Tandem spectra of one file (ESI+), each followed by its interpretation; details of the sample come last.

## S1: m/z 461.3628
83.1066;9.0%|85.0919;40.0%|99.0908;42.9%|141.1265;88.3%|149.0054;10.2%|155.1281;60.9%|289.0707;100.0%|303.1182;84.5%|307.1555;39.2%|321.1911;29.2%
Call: Ion formula C29H49O4+; adduct and structure open. A better scan would help confirm this. Much of the strong signal is not assigned to this ion. RT = 25.6 min

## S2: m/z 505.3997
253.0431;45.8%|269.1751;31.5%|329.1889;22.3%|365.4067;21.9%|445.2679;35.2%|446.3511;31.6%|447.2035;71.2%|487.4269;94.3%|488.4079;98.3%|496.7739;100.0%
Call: Best ion formula, uncertain: C30H53N2O4+. A better scan would help confirm this. RT = 25.6 min

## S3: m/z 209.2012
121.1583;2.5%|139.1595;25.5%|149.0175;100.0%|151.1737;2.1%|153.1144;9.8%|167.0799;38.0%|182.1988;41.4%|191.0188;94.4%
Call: Ion formula C13H25N2+; adduct and structure open. A better scan would help confirm this. Much of the strong signal is not assigned to this ion. RT = 25.6 min

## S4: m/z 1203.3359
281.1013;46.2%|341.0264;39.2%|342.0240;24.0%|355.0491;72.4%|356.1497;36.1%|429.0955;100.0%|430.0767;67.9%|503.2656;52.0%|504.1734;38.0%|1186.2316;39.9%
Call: Likely siloxane background ion. A better scan would help confirm this. Confidence 0.93. RT = 25.8 min

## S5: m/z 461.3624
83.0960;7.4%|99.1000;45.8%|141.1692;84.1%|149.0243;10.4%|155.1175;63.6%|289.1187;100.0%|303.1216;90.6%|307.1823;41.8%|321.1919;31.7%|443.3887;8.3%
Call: Best ion formula, uncertain: C29H49O4+. A better scan would help confirm this. Much of the strong signal is not assigned to this ion. RT = 25.9 min

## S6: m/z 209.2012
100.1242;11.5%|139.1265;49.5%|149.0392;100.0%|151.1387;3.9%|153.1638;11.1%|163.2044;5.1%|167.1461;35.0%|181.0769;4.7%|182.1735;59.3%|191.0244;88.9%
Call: Ion formula C13H25N2+; adduct and structure open. A better scan would help confirm this. Much of the strong signal is not assigned to this ion. RT = 26.0 min

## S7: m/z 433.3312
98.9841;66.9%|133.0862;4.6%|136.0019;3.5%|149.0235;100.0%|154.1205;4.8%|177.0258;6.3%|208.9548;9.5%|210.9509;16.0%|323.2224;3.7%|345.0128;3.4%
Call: Best ion formula, uncertain: C27H45O4+. Confidence 0.58. RT = 26.0 min.
Ranked candidates for C27H44O4 [M+H]+: 2-O-decyl 1-O-nonyl benzene-1,2-dicarboxylate, CCCCCCCCCCOC(=O)c1ccccc1C(=O)OCCCCCCCCC, p=0.16; something else, p=0.84

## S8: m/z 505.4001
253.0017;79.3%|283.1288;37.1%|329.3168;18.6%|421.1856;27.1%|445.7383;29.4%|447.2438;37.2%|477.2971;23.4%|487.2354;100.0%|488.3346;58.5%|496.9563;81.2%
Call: Likely siloxane background ion. A better scan would help confirm this. Confidence 0.93. RT = 26.1 min

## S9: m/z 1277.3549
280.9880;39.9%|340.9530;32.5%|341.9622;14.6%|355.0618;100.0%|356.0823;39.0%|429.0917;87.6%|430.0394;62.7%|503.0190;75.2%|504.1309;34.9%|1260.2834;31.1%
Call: Likely siloxane background ion. A better scan would help confirm this. Confidence 0.93. RT = 26.1 min

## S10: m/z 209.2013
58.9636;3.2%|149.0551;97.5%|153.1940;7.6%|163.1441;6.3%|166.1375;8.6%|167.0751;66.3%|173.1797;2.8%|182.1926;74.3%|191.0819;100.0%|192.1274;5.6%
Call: Ion formula C13H25N2+; adduct and structure open. A better scan would help confirm this. Much of the strong signal is not assigned to this ion. RT = 26.2 min

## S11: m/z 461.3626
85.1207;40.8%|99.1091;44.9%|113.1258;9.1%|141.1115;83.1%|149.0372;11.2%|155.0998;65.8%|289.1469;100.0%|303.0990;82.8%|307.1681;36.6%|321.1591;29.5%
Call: Ion formula C29H49O4+; adduct and structure open. A better scan would help confirm this. Much of the strong signal is not assigned to this ion. RT = 26.2 min

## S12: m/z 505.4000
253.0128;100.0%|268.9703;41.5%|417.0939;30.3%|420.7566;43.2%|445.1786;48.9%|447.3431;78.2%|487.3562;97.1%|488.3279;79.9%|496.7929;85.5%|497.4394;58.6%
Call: Best ion formula, uncertain: C30H53N2O4+. A better scan would help confirm this. RT = 26.4 min

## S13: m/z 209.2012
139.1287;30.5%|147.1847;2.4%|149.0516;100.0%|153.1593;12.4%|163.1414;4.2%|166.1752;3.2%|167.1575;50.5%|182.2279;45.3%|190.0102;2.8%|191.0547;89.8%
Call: Ion formula C13H25N2+; adduct and structure open. A better scan would help confirm this. Much of the strong signal is not assigned to this ion. RT = 26.5 min

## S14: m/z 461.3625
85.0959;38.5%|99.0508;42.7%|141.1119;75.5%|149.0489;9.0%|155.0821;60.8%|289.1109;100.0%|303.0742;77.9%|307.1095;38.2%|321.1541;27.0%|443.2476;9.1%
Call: Ion formula C29H49O4+; adduct and structure open. A better scan would help confirm this. Much of the strong signal is not assigned to this ion. RT = 26.5 min

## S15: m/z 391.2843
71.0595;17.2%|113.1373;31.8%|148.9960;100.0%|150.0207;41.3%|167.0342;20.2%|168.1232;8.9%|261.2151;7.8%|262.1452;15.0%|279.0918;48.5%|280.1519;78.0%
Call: Best ion formula, uncertain: C24H39O4+. Much of the strong signal is not assigned to this ion. RT = 26.5 min

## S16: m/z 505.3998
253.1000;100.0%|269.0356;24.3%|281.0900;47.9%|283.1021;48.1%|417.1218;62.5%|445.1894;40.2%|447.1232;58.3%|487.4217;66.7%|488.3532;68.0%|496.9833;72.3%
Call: Best ion formula, uncertain: C30H53N2O4+. A better scan would help confirm this. RT = 26.6 min

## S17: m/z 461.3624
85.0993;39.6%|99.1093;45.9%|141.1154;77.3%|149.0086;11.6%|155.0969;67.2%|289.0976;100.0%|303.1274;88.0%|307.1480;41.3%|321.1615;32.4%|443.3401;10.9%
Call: Best ion formula, uncertain: C29H49O4+. A better scan would help confirm this. Much of the strong signal is not assigned to this ion. RT = 26.8 min

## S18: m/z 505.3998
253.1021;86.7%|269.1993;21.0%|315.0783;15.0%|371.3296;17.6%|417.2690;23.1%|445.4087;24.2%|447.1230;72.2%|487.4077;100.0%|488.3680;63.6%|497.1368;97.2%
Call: Best ion formula, uncertain: C30H53N2O4+. RT = 26.9 min

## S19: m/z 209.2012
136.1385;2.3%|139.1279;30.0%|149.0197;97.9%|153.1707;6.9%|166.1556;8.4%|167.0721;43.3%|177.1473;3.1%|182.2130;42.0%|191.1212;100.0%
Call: Ion formula C13H25N2+; adduct and structure open. A better scan would help confirm this. Much of the strong signal is not assigned to this ion. RT = 27.0 min

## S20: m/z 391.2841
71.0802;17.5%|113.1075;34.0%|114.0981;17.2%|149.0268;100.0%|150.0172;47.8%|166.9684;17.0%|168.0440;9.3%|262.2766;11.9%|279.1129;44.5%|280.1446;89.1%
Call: Best ion formula, uncertain: C24H39O4+. Much of the strong signal is not assigned to this ion. RT = 27.0 min

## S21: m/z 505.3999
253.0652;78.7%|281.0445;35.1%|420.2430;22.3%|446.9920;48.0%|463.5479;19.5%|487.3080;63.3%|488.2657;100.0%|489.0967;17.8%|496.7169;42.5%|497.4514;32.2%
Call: Best ion formula, uncertain: C30H53N2O4+. A better scan would help confirm this. Much of the strong signal is not assigned to this ion. RT = 27.1 min

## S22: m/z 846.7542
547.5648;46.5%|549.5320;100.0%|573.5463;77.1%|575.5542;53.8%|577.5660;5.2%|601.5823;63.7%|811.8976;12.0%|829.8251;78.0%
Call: Ion formula C53H100NO6+; adduct and structure open. A better scan would help confirm this. RT = 27.1 min

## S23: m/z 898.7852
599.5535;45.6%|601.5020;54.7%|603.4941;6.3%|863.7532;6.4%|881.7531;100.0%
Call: Best ion formula, uncertain: C57H104NO6+. RT = 27.2 min

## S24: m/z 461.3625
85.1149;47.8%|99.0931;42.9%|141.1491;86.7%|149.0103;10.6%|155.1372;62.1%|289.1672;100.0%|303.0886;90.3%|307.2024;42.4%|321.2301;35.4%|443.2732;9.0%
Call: Ion formula C29H49O4+; adduct and structure open. A better scan would help confirm this. Much of the strong signal is not assigned to this ion. RT = 27.3 min

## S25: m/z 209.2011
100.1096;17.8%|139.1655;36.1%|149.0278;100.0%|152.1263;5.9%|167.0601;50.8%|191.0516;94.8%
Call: Ion formula C13H25N2+; adduct and structure open. A better scan would help confirm this. Much of the strong signal is not assigned to this ion. RT = 27.3 min

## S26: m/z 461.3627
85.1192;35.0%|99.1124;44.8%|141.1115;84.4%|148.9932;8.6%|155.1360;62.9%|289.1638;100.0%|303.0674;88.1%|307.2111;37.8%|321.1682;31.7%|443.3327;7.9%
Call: Ion formula C29H49O4+; adduct and structure open. A better scan would help confirm this. Much of the strong signal is not assigned to this ion. RT = 27.4 min

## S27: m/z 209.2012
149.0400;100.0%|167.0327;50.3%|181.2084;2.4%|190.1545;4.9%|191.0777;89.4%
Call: Ion formula C13H25N2+; adduct and structure open. A better scan would help confirm this. Much of the strong signal is not assigned to this ion. RT = 27.5 min

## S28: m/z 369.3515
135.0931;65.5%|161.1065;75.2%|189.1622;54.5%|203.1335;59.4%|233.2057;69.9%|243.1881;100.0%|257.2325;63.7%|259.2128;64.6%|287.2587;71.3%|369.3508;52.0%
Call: Ion formula C27H45+; adduct and structure open. A better scan would help confirm this. Much of the strong signal is not assigned to this ion. RT = 27.6 min

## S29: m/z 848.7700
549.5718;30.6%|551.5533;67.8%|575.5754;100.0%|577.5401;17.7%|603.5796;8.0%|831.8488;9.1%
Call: Ion formula C53H102NO6+; adduct and structure open. A better scan would help confirm this. RT = 27.6 min

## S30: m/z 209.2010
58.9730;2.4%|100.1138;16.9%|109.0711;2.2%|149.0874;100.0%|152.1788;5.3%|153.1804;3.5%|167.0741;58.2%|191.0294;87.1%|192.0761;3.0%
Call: Ion formula C13H25N2+; adduct and structure open. A better scan would help confirm this. Much of the strong signal is not assigned to this ion. RT = 27.7 min

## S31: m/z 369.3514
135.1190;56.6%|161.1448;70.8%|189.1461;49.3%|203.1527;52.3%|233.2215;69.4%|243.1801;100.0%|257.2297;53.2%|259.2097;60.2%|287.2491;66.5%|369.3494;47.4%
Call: Best ion formula, uncertain: C27H45+. A better scan would help confirm this. Much of the strong signal is not assigned to this ion. RT = 27.7 min

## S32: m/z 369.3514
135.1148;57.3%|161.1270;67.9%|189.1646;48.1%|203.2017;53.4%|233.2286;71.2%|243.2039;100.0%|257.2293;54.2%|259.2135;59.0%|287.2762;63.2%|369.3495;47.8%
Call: Best ion formula, uncertain: C27H45+. A better scan would help confirm this. Much of the strong signal is not assigned to this ion. RT = 27.9 min

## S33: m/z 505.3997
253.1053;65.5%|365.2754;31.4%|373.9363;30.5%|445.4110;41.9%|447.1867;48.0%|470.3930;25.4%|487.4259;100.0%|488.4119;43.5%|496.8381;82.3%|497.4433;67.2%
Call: Best ion formula, uncertain: C30H53N2O4+. A better scan would help confirm this. RT = 27.9 min

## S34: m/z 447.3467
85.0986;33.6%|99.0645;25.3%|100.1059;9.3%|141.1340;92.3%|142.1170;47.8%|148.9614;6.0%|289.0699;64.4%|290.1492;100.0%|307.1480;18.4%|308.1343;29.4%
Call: Best ion formula, uncertain: C28H47O4+. A better scan would help confirm this. Much of the strong signal is not assigned to this ion. RT = 28.0 min

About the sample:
Instrument: LTQ Velos ETD
Preparation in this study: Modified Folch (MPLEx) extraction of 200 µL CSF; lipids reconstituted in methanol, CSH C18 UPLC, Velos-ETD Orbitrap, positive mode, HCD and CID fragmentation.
Run details: run type: pooled QC; method: lipidomics LC-MS/MS positive mode
Title: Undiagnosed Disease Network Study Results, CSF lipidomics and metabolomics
